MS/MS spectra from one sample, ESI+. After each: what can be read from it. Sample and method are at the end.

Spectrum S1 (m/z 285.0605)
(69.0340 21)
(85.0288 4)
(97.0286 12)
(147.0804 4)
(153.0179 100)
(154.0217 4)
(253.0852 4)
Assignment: Low-mass fragments fit 97.0286 C5H5O2+, 69.0340 C4H5O+. Formula: undetermined. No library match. Elutes at 2.8 min.

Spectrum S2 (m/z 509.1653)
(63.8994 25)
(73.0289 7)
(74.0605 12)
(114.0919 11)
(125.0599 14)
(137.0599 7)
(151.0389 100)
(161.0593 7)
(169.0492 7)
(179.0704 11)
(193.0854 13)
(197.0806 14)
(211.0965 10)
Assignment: Low-mass fragments fit 125.0599 C7H9O2+, 114.0919 C6H12NO+, 74.0605 C3H8NO+, 73.0289 C3H5O2+. Formula: undetermined. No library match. Elutes at 2.3 min.

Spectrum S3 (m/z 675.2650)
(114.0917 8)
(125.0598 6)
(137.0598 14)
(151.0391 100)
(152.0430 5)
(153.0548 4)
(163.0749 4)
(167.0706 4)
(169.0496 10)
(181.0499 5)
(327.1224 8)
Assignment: Low-mass fragments fit 125.0598 C7H9O2+, 114.0917 C6H12NO+. Formula: undetermined. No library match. Elutes at 2.7 min.

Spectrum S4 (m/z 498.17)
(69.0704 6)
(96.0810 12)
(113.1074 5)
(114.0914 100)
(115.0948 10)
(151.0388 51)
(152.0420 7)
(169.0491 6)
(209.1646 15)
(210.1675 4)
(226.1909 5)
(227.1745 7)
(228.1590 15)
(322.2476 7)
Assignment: Low-mass fragments fit 113.1074 C6H13N2+, 96.0810 C6H10N+, 69.0704 C5H9+. Formula: undetermined. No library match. Elutes at 2.6 min.

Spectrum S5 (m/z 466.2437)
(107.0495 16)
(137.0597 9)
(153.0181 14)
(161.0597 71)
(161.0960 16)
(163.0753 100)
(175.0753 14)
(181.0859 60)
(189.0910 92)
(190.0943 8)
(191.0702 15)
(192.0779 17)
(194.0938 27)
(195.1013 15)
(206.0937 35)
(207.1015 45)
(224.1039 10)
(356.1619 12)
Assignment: Low-mass fragments fit 107.0495 C7H7O+. Formula: undetermined. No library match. Elutes at 2.3 min.

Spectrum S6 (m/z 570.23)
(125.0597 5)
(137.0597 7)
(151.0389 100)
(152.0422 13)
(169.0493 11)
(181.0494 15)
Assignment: Formula: undetermined. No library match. Elutes at 2.2 min.

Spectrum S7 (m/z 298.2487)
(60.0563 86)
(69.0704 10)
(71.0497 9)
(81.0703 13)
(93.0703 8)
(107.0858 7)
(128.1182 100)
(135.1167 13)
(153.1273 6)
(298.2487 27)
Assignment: Low-mass fragments fit 128.1182 C6H14N3+, 107.0858 C8H11+, 93.0703 C7H9+, 81.0703 C6H9+, 71.0497 C4H7O+, 69.0704 C5H9+. Formula: undetermined. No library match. Elutes at 2.3 min.

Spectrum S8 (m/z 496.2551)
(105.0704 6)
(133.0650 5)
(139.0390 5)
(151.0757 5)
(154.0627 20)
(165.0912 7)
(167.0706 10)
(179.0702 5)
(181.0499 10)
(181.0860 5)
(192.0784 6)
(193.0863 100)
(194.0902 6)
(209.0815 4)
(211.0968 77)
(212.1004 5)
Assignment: Low-mass fragments fit 105.0704 C8H9+. Formula: undetermined. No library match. Elutes at 2.3 min.

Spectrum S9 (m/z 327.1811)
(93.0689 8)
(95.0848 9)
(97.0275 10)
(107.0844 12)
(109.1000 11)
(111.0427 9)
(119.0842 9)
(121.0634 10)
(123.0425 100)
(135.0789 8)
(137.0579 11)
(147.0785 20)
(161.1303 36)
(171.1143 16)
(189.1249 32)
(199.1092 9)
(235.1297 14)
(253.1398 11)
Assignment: Formula: undetermined. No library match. Elutes at 2.9 min.

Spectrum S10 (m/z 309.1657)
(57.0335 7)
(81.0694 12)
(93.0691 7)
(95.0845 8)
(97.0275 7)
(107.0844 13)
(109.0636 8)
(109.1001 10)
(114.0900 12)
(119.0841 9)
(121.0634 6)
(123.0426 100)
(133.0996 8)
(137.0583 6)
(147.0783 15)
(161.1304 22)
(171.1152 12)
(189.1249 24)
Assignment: Low-mass fragments fit 81.0694 C6H9+, 57.0335 C3H5O+. Formula: undetermined. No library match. Elutes at 2.9 min.

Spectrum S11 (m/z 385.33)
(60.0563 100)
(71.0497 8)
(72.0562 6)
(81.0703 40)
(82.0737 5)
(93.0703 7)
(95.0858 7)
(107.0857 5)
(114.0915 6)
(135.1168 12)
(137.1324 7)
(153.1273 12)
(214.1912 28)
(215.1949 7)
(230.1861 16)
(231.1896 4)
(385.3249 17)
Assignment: Low-mass fragments fit 137.1324 C10H17+, 114.0915 C6H12NO+, 107.0857 C8H11+, 95.0858 C7H11+, 93.0703 C7H9+, 81.0703 C6H9+, 71.0497 C4H7O+. Formula: undetermined. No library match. Elutes at 2.7 min.

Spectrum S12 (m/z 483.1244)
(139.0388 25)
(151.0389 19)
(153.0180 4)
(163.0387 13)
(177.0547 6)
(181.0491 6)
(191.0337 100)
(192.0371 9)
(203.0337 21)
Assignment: Formula: undetermined. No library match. Elutes at 2.1 min.

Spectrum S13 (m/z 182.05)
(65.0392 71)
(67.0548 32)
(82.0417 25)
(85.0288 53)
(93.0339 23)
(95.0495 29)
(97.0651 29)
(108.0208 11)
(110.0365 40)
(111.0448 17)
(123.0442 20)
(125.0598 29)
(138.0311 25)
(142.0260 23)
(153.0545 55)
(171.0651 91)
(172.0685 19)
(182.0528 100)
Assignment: Low-mass fragments fit 67.0548 C5H7+, 65.0392 C5H5+. Formula: undetermined. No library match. Elutes at 2.0 min.

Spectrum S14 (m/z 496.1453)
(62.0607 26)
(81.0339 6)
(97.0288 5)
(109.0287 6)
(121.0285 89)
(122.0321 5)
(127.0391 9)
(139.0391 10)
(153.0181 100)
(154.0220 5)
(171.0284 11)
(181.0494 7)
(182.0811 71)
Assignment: Low-mass fragments fit 139.0391 C7H7O3+, 127.0391 C6H7O3+, 109.0287 C6H5O2+, 97.0288 C5H5O2+, 81.0339 C5H5O+, 62.0607 C2H8NO+. Formula: undetermined. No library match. Elutes at 2.0 min.

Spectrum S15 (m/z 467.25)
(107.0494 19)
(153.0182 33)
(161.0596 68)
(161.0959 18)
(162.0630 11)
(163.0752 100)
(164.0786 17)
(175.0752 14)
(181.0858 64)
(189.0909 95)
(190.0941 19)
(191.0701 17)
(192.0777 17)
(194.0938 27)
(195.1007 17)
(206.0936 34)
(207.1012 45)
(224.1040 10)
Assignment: Low-mass fragments fit 107.0494 C7H7O+. Formula: undetermined. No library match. Elutes at 2.3 min.

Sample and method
Species: Euphorbiaceae
MS platform: Q-Exactive Plus
Preparation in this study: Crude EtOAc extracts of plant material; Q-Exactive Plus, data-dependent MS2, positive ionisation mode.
Method: Q-Exactive Plus, ddMS2, positive mode
Material: plant crude extract
Extract: ethyl acetate
Setting: New Caledonia
Data set: New Caledonian Euphorbiaceae part1
Keywords: euphorbiaceae, new-caledonia
MassIVE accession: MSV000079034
